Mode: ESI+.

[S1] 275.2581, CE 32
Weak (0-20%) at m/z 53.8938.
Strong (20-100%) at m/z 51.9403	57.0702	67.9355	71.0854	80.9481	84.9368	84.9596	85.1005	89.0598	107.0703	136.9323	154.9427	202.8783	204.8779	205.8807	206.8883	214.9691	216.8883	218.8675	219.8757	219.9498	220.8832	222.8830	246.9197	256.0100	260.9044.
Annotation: C16H35O3+; most likely C16H34O3 as [M+H]+. No structure assigned. The spectrum may be mixed. tR 15.7 min.

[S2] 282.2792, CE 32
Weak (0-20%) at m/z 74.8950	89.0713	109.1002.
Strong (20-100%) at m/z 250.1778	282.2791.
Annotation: Tentative composition C18H36NO+. tR 15.7 min.

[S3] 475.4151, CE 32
Weak (0-20%) at m/z 57.0704 [C4H9+]	71.0857	80.9479	120.9670	121.0659	136.9312	149.0869	154.9424	163.1118 [C11H15O+]	167.0715	192.9574	195.0043	205.1236	210.9695	313.2777	321.2106	415.2238	457.2036.
Strong (20-100%) at m/z 107.0492 [C7H7O+]	149.0597 [C9H9O2+]	433.2328.
Annotation: Tentative composition C31H55O3+. A better scan would help confirm this. Estimated probability 0.77. tR 15.7 min.
Chance of each structure for C31H54O3 [M+H]+: octadecyl 3-(3-tert-butyl-4-hydroxyphenyl)propanoate, CCCCCCCCCCCCCCCCCCOC(=O)CCc1ccc(O)c(C(C)(C)C)c1: 0.16 | CCCCCCCCCCCCCCCCCCCCCCOC(=O)CCc1ccc(O)cc1 (in silico): 0.03 | other: 0.81

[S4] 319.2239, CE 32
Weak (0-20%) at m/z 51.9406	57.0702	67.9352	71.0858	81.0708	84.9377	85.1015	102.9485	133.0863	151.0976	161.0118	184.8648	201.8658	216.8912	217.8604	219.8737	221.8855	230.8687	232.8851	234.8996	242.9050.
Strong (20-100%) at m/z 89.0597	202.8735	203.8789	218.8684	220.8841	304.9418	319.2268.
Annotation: Small ions: 151.0976 C7H11N4+, 89.0597 C4H9O2+, 71.0858 C5H11+, 57.0702 C4H9+. Possible markers: 89.0597 (polyethylene glycol unit). No confident formula. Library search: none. The spectrum may be mixed. tR 15.7 min.

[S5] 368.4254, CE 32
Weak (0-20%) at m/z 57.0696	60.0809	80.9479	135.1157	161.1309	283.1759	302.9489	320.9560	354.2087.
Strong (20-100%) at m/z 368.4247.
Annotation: Tentative composition C25H54N+. A better scan would help confirm this. tR 15.7 min.

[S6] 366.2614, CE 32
Weak (0-20%) at m/z 80.9477	108.9037	128.0320 [C3H7NNaO3+]	128.0536	138.0554 [C7H8NO2+]	203.8739	219.8675	221.8851	319.9290	337.9360	348.2506 [C19H35NNaO3+ (H2O lost)]	352.2151.
Strong (20-100%) at m/z 366.2615 [precursor].
Annotation: Tentatively Ser-C16:0, CCCCCCCCCCCCCCCC(=O)NC(CO)C(=O)O or a related isomer (C19H37NO4, [M+Na]+). Likely class: Carboxylic acids and derivatives. Estimated probability 0.60. tR 15.7 min.
Chance of each structure for C19H37NO4 [M+Na]+: Ser-C16:0, CCCCCCCCCCCCCCCC(=O)NC(CO)C(=O)O: 0.60 | 2-amino-3-hexadecanoyloxypropanoic acid, CCCCCCCCCCCCCCCC(=O)OCC(N)C(=O)O: 0.04 | other: 0.36

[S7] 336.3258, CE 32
Weak (0-20%) at m/z 57.0703 [C4H9+]	67.0552 [C5H7+]	67.9351	80.9480	119.0847 [C9H11+]	121.1015 [C9H13+]	147.1164 [C11H15+]	149.1327 [C11H17+]	175.1492 [C13H19+]	208.8842	308.8965	322.9224.
Strong (20-100%) at m/z 55.0547 [C4H7+]	69.0702 [C5H9+]	81.0702 [C6H9+]	83.0856 [C6H11+]	95.0856 [C7H11+]	97.1019 [C7H13+]	109.1016 [C8H13+]	123.1171 [C9H15+]	135.1170 [C10H15+]	202.8730	218.8678	220.8836	290.9605	301.2894 [C22H37+ (H2O + NH3 lost)]	308.9792	319.2982.
Annotation: Composition C22H42NO+; not identified further. Estimated probability 0.99. The spectrum may be mixed. tR 15.8 min.

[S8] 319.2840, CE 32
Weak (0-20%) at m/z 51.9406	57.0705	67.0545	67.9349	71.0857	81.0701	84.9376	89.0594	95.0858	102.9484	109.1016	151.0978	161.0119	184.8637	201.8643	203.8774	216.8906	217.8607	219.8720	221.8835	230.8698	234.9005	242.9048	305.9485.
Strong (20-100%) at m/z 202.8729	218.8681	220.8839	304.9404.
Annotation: Tentative composition C18H39O4+. The call may need more than this one scan. Some main peaks are unassigned, so the spectrum may be mixed. The spectrum may be mixed. tR 15.8 min.

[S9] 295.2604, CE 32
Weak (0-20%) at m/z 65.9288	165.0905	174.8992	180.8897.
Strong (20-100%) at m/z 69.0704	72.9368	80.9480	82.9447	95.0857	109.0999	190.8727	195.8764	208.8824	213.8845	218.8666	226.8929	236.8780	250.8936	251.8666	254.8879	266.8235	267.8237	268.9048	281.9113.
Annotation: Likely inorganic or metal-containing ion. Estimated probability 0.80. The spectrum may be mixed. tR 15.8 min.

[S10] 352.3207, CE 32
Weak (0-20%) at m/z 57.0701 [C4H9+]	69.0698 [C5H9+]	80.9480	82.9454	83.0852 [C6H11+]	97.1015 [C7H13+]	107.0863 [C8H11+]	127.1122 [C8H15O+]	137.1327 [C10H17+]	141.1267 [C9H17O+]	161.1336 [C12H17+]	202.8721	219.8687	220.8831	317.2862	324.9526	338.2402.
Strong (20-100%) at m/z 67.0544 [C5H7+]	81.0700 [C6H9+]	95.0857 [C7H11+]	109.1014 [C8H13+]	123.1167 [C9H15+]	203.8729	221.8835	305.9436	323.9540	335.2951 [C22H39O2+ (NH3 lost)]	352.3157.
Annotation: C22H42NO2+; most likely C22H38O2 as [M+NH4]+. No structure assigned. Likely class: Fatty Acyls. Estimated probability 0.87. tR 15.8 min.

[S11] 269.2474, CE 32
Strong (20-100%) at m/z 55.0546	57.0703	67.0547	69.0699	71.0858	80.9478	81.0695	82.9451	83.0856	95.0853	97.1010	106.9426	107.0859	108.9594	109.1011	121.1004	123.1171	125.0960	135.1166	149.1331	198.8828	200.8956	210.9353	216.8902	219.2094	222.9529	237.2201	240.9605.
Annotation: Composition C17H33O2+; not identified further. The spectrum may be mixed. tR 15.8 min.

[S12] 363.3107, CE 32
Weak (0-20%) at m/z 82.9456	220.8878	252.7166.
Strong (20-100%) at m/z 57.0704 [C4H9+]	71.0861 [C5H11+]	80.9482	89.0598	133.0862	195.1253	216.8764	331.1495	334.9295.
Annotation: Tentatively 3,6,9,12-Tetraoxatetracosan-1-ol, CCCCCCCCCCCCOCCOCCOCCOCCO or a related isomer (C20H42O5, [M+H]+). Likely class: Organooxygen compounds. Estimated probability 0.55. tR 15.8 min.
Chance of each structure for C20H42O5 [M+H]+: 3,6,9,12-Tetraoxatetracosan-1-ol, CCCCCCCCCCCCOCCOCCOCCOCCO: 0.36 | 2-[2-[2-[2-(3-methylundecoxy)ethoxy]ethoxy]ethoxy]ethanol, CCCCCCCCC(C)CCOCCOCCOCCOCCO: 0.07 | 2-[2-[2-[2-(2-methylundecoxy)ethoxy]ethoxy]ethoxy]ethanol, CCCCCCCCCC(C)COCCOCCOCCOCCO: 0.05 | 2-[2-[2-[2-(8-methylundecoxy)ethoxy]ethoxy]ethoxy]ethanol, CCCC(C)CCCCCCCOCCOCCOCCOCCO: 0.05 | 2-[2-[2-[2-(9-methylundecoxy)ethoxy]ethoxy]ethoxy]ethanol, CCC(C)CCCCCCCCOCCOCCOCCOCCO: 0.04 | other: 0.43

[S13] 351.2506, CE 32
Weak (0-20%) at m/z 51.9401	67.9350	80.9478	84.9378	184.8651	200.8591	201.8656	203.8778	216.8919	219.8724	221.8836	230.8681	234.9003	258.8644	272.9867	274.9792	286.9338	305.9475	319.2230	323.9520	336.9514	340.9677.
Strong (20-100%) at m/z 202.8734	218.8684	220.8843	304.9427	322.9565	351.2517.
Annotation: Composition C19H36NaO4+; not identified further. Another ion of the same compound would help confirm this. Some main peaks are unassigned, so the spectrum may be mixed. The spectrum may be mixed. tR 15.8 min.

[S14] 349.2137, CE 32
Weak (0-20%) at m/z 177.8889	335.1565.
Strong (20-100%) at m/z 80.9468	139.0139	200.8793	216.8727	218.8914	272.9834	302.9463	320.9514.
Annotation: Tentative composition C19H34KO3+. Another ion of the same compound would help confirm this. The spectrum may be mixed. tR 15.8 min.

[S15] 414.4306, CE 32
Weak (0-20%) at m/z 80.9482	91.0545	95.0847 [C7H11+]	130.0864	302.1482	360.2849	366.4072.
Strong (20-100%) at m/z 60.0448 [C2H6NO+]	84.0809 [C5H10N+]	85.0841	396.4215 [C26H54NO+ (H2O lost)].
Annotation: Tentative composition C26H56NO2+. Estimated probability 0.87. tR 15.8 min.

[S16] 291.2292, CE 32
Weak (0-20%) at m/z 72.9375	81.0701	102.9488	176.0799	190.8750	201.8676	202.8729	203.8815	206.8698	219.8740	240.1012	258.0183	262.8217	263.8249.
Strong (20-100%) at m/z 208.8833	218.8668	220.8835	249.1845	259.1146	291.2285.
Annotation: Composition C17H32NaO2+; not identified further. Another ion of the same compound would help confirm this. tR 15.8 min.

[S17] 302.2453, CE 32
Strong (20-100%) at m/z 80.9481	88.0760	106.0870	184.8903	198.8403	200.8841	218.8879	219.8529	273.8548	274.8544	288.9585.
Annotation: Composition C18H33NNaO+; not identified further. Another ion of the same compound would help confirm this. The spectrum may be mixed. tR 15.8 min.

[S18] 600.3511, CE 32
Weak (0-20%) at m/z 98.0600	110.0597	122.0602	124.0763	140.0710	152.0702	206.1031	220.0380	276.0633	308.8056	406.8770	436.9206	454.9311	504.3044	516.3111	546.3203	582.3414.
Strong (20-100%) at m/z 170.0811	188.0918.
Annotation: Candidate ion formulas, none certain: C34H50NO8+ (score 0.54, explains 77%). The first would be C34H49NO8 as [M+H]+. If C34H50NO8+: main product ions: 582.3414 C34H48NO7+, 546.3203 C34H44NO5+, 516.3111 C33H42NO4+, 206.1031 C8H16NO5+, 188.0918 C8H14NO4+, 170.0811 C8H12NO3+, 152.0702 C8H10NO2+, 140.0710 C7H10NO2+, 124.0763 C7H10NO+, 122.0602 C7H8NO+, 110.0597 C6H8NO+, 98.0600 C5H8NO+. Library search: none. tR 15.8 min.

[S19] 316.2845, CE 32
Weak (0-20%) at m/z 74.0600 [C3H8NO+]	79.0739	79.0853	85.1012 [C6H13+]	102.0915 [C5H12NO+]	134.0810 [C5H12NO3+]	218.8896	256.2635 [C16H34NO+ (C2H4O2 lost)]	298.3119.
Strong (20-100%) at m/z 57.0702 [C4H9+]	70.0652 [C4H8N+]	71.0857 [C5H11+]	88.0758 [C4H10NO+]	106.0864 [C4H12NO2+].
Annotation: C18H38NO3+; most likely C18H37NO3 as [M+H]+. No structure assigned. Estimated probability 0.70. The spectrum may be mixed. tR 15.8 min.
Chance of each structure for C18H37NO3 [M+H]+: N,N-bis(2-hydroxyethyl)tetradecanamide, CCCCCCCCCCCCCC(=O)N(CCO)CCO: 0.25 | other: 0.75

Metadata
Source: Homo sapiens
MS platform: Thermo Q Exactive HF-X Orbitrap
Preparation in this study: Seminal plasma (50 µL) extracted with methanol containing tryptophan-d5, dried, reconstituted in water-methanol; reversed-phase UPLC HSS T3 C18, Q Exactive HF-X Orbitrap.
Clinical group: normal semen quality
Birth outcome: Live birth
Material: seminal plasma
Run details: seminal quality: NSQ
Study: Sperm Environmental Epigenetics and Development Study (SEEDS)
